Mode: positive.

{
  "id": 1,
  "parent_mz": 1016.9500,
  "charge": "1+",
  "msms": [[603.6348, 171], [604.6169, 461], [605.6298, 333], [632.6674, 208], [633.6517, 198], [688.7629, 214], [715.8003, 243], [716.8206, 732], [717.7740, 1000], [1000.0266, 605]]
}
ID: Best ion formula, uncertain: C65H124NO6+. What was isolated is the M+2 isotope of that ion. RT 73.5 min.

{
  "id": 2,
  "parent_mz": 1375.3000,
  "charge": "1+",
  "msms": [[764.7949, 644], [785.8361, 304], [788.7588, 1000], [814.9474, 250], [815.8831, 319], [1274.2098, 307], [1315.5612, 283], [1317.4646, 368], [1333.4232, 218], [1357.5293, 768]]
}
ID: Best ion formula, uncertain: C94H168NO4+. Another ion of the same compound would help confirm this. Much of the strong signal is not assigned to this ion. RT 73.6 min.

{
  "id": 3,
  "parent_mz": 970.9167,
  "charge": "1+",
  "msms": [[266.2688, 50], [603.6466, 133, "C42H83O+"], [619.7482, 73], [685.7650, 75], [687.7288, 1000], [713.7643, 124], [936.1039, 71], [952.2949, 81], [953.1381, 305], [954.0511, 441]]
}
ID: Best ion formula, uncertain: C63H120NO5+. RT 73.6 min.
Possible structures (probability): CCCCCCCCC=CCCCCCCCC(=O)OCCCCCCCCCCCCCCC=CCCCCCCCCCCCCCCC(=O)NC(CO)C(O)C=CCCCCCCCCC as [M+H]+: 5%; CCCCCC=CCC=CCCCCCCCC(=O)OCCCCCCCCCCCCCCCCCCCCCCCCCCC(=O)NC(CO)C(O)C(O)CCCCCCCCCCCCCC as [M+H-H2O]+: 3%; CCCCCCCCC=CCCCCCCCC(=O)OCCCCCCCCCCCC=CCCCCCCCC(=O)NC(CO)C(O)C=CCCCCCCCCCCCCCCCCCCC as [M+H]+: 3%; CCCCCCCCC=CCCCCCCCC(=O)OCCCCCCC=CCCCCCCCCCC(=O)NC(CO)C(O)C=CCCCCCCCCCCCCCCCCCCCCCC as [M+H]+: 3%; other: 86%

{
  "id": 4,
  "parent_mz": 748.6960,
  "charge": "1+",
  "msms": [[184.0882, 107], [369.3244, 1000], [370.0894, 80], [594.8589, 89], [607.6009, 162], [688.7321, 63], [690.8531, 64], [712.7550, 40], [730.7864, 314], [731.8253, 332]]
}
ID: Best ion formula, uncertain: C51H90NO2+. This scan alone may not settle the call. RT 73.8 min.

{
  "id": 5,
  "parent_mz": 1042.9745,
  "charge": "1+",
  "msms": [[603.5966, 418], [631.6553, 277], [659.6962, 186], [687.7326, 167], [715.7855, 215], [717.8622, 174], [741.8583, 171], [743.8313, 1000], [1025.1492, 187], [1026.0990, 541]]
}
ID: Best ion formula, uncertain: C67H128NO6+. RT 74.0 min.

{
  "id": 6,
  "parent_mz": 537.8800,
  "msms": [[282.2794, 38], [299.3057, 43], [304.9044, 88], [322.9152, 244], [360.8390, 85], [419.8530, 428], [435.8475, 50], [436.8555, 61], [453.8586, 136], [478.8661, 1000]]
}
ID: Likely inorganic or metal-containing ion. RT 74.1 min.

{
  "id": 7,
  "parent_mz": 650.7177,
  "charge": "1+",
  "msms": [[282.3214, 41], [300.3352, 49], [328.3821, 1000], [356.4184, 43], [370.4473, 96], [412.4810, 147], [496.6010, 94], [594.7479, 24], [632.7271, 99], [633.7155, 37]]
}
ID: Best ion formula, uncertain: C44H92NO+. This scan alone may not settle the call. Much of the strong signal is not assigned to this ion. RT 74.2 min.

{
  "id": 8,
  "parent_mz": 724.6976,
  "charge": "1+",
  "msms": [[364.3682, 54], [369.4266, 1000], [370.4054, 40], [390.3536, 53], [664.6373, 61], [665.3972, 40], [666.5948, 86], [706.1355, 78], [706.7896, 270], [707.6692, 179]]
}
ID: Likely formula C49H86O2 ([M+NH4]+, ion C49H90NO2+). Much of the strong signal is not assigned to this ion. RT 74.2 min.

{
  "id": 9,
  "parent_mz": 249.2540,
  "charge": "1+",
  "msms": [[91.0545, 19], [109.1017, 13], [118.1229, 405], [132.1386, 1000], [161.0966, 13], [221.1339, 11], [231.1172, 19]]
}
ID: Low-mass fragments fit 132.1386 C7H18NO+, 118.1229 C6H16NO+. Formula: undetermined. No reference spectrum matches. RT 74.3 min.

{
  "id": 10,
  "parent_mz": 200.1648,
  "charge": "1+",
  "msms": [[97.0760, 18], [98.0967, 151, "C6H12N+"], [99.0806, 27], [116.1072, 850, "C6H14NO+"], [139.1233, 220], [140.1072, 114, "C8H14NO+"], [140.1266, 84], [158.1179, 1000, "C8H16NO2+"], [158.1524, 17], [200.1649, 428, "C11H22NO2+ precursor"]]
}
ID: Likely formula C11H21NO2 ([M+H]+, ion C11H22NO2+). RT 74.5 min.

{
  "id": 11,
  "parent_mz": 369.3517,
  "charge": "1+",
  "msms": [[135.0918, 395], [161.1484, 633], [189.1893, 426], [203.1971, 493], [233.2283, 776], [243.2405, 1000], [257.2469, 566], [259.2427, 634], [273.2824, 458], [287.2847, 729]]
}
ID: Composition C27H45+; not identified further. This scan alone may not settle the call. Much of the strong signal is not assigned to this ion. RT 75.0 min.

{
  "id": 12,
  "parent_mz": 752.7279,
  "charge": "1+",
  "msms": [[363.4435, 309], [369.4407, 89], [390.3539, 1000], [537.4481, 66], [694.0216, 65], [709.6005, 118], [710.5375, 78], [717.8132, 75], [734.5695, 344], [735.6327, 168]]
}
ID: Best ion formula, uncertain: C51H94NO2+. Much of the strong signal is not assigned to this ion. RT 75.0 min.

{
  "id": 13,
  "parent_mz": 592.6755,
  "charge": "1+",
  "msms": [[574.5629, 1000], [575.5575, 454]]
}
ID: Composition C41H86N+; not identified further. This scan alone may not settle the call. RT 75.0 min.

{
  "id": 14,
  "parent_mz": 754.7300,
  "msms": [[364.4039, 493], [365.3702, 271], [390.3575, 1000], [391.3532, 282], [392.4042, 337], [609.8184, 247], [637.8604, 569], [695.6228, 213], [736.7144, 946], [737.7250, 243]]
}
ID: Probably Cer 47:0;O4, C47H95NO5, as [M+H]+. RT 75.1 min.

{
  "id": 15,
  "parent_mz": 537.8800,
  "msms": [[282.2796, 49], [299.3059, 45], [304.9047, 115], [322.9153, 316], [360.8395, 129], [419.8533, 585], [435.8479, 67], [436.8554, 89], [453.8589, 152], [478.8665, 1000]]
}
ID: Likely inorganic or metal-containing ion. RT 75.2 min.

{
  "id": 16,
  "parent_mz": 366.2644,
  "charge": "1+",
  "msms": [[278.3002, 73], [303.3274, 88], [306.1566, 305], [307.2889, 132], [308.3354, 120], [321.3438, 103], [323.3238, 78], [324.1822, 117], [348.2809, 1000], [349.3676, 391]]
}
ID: Best ion formula, uncertain: C21H36NO4+. This scan alone may not settle the call. Much of the strong signal is not assigned to this ion. RT 75.2 min.

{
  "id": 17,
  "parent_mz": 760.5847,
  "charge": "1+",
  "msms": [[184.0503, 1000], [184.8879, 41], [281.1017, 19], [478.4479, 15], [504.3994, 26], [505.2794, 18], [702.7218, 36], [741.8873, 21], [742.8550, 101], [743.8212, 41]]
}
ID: Best ion formula, uncertain: C42H83NO8P+. Class: Glycerophospholipids. RT 75.5 min.

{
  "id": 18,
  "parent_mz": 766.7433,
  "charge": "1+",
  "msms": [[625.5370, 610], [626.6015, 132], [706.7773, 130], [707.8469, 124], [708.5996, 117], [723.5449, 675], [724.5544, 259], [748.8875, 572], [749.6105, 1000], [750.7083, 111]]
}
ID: Best ion formula, uncertain: C52H96NO2+. Much of the strong signal is not assigned to this ion. RT 75.5 min.

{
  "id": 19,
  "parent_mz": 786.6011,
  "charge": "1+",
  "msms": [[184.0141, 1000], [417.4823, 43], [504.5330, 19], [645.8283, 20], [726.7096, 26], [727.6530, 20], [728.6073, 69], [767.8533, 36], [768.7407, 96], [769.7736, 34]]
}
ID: Best ion formula, uncertain: C44H85NO8P+. This scan alone may not settle the call. RT 75.7 min.

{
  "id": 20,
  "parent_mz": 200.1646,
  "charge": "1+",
  "msms": [[97.0764, 80], [98.0968, 216, "C6H12N+"], [99.0808, 32], [116.1073, 1000, "C6H14NO+"], [139.1234, 617], [140.1071, 95, "C8H14NO+"], [140.1266, 428], [157.1341, 21], [158.1180, 657, "C8H16NO2+"], [200.1656, 209, "C11H22NO2+ precursor"]]
}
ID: Likely formula C11H21NO2 ([M+H]+, ion C11H22NO2+). RT 75.7 min.

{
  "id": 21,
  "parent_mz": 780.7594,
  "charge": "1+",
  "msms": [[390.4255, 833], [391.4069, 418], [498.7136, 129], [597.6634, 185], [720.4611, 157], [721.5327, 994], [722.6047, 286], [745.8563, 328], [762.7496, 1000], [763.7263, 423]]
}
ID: Best ion formula, uncertain: C53H98NO2+. RT 75.9 min.

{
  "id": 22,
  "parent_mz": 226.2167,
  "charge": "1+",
  "msms": [[100.1123, 145, "C6H14N+"], [123.1170, 34, "C9H15+"], [141.1276, 47, "C9H17O+"], [150.1279, 29], [155.1181, 12], [166.1593, 21, "C11H20N+"], [167.1545, 170], [169.1336, 11], [209.1652, 10], [226.2169, 1000, "C14H28NO+ precursor"]]
}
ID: Best ion formula, uncertain: C14H28NO+. This spectrum alone may not be enough to confirm it. RT 75.9 min.

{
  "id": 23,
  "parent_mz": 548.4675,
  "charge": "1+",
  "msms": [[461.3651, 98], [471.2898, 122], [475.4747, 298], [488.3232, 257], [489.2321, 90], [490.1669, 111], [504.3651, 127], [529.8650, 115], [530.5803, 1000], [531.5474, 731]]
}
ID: Best ion formula, uncertain: C34H62NO4+. This scan alone may not settle the call. RT 76.6 min.

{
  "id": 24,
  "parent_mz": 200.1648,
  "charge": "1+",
  "msms": [[97.0760, 29], [98.0967, 151, "C6H12N+"], [99.0806, 26], [116.1073, 811, "C6H14NO+"], [139.1233, 393], [140.1072, 104, "C8H14NO+"], [140.1266, 289], [158.1179, 1000, "C8H16NO2+"], [158.1527, 25], [200.1652, 537, "C11H22NO2+ precursor"]]
}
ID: Likely formula C11H21NO2 ([M+H]+, ion C11H22NO2+). RT 76.9 min.

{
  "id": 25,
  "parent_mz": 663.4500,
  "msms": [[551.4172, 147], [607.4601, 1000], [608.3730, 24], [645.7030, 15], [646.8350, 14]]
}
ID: Composition C42H64O4P+; not identified further. This scan alone may not settle the call. RT 76.9 min.

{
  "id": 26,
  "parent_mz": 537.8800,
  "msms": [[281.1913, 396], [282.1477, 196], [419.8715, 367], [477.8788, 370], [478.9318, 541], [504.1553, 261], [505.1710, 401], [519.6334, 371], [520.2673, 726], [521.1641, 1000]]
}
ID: Likely inorganic or metal-containing ion. This scan alone may not settle the call. RT 77.3 min.

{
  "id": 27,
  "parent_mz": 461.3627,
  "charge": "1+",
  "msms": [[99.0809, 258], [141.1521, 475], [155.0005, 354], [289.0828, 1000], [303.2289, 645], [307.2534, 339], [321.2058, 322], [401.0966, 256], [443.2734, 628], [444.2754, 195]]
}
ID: Best ion formula, uncertain: C29H49O4+. This scan alone may not settle the call. Much of the strong signal is not assigned to this ion. RT 77.4 min.

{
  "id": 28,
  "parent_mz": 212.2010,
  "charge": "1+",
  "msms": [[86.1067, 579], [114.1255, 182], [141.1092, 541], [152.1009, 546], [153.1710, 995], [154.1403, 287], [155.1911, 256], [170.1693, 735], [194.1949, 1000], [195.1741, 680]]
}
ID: Best ion formula, uncertain: C13H26NO+. Much of the strong signal is not assigned to this ion. RT 77.4 min.

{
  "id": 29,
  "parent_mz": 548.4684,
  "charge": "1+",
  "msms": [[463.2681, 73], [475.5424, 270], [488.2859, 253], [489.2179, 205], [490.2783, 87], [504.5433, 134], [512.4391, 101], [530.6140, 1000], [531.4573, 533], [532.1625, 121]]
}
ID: Best ion formula, uncertain: C34H62NO4+. Much of the strong signal is not assigned to this ion. RT 77.7 min.

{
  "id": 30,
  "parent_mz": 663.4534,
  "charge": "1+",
  "msms": [[356.3889, 10], [439.2038, 120, "C26H32O4P+"], [495.2661, 1000, "C30H40O4P+"], [551.3293, 784, "C34H48O4P+"], [607.3918, 239, "C38H56O4P+"], [663.4549, 21, "C42H64O4P+ precursor"]]
}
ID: [M+H]+ of C42H63O4P, probably Tris(2,4-di-tert-butylphenyl)phosphate, CC(C)(C)c1ccc(OP(=O)(Oc2ccc(C(C)(C)C)cc2C(C)(C)C)Oc2ccc(C(C)(C)C)cc2C(C)(C)C)c(C(C)(C)C)c1. Class: Organic phosphoric acids and derivatives. RT 77.9 min.
Possible structures for C42H63O4P [M+H]+ (probability): Tris(2,4-di-tert-butylphenyl)phosphate, CC(C)(C)c1ccc(OP(=O)(Oc2ccc(C(C)(C)C)cc2C(C)(C)C)Oc2ccc(C(C)(C)C)cc2C(C)(C)C)c(C(C)(C)C)c1: 80%; tris(3,5-ditert-butylphenyl) phosphate, CC(C)(C)c1cc(OP(=O)(Oc2cc(C(C)(C)C)cc(C(C)(C)C)c2)Oc2cc(C(C)(C)C)cc(C(C)(C)C)c2)cc(C(C)(C)C)c1: 4%; other: 16%

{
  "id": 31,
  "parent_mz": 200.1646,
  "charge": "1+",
  "msms": [[97.0762, 27], [98.0967, 147, "C6H12N+"], [99.0806, 24], [116.1072, 806, "C6H14NO+"], [139.1233, 368], [140.1071, 107, "C8H14NO+"], [140.1266, 229], [158.1179, 1000, "C8H16NO2+"], [158.1522, 17], [200.1651, 502, "C11H22NO2+ precursor"]]
}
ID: Likely formula C11H21NO2 ([M+H]+, ion C11H22NO2+). RT 77.9 min.

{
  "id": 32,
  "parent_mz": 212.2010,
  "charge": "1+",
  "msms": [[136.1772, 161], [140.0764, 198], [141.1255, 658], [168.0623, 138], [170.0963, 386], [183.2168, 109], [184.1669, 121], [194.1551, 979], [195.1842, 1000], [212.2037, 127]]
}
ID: Best ion formula, uncertain: C13H26NO+. Much of the strong signal is not assigned to this ion. RT 78.4 min.

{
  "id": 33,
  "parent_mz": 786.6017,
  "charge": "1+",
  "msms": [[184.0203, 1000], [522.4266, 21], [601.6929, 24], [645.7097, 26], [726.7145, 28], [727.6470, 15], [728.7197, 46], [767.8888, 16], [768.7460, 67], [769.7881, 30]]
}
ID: Best ion formula, uncertain: C44H85NO8P+. This scan alone may not settle the call. RT 78.8 min.

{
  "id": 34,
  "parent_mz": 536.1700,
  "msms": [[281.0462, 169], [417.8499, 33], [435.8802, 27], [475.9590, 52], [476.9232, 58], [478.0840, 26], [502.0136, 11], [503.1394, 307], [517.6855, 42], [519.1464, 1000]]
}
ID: Likely siloxane background ion. This scan alone may not settle the call. RT 79.2 min.

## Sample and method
Organism or sample type: Homo sapiens
MS platform: LTQ Orbitrap Velos
Study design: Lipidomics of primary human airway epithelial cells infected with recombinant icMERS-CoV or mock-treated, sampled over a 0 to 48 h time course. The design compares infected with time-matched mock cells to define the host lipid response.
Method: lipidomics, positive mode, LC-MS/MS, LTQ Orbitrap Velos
Material: primary human airway epithelial cells
Extract: MPLEx chloroform/methanol, lipid phase
Time: 0 h
Treatment: mock infection
Data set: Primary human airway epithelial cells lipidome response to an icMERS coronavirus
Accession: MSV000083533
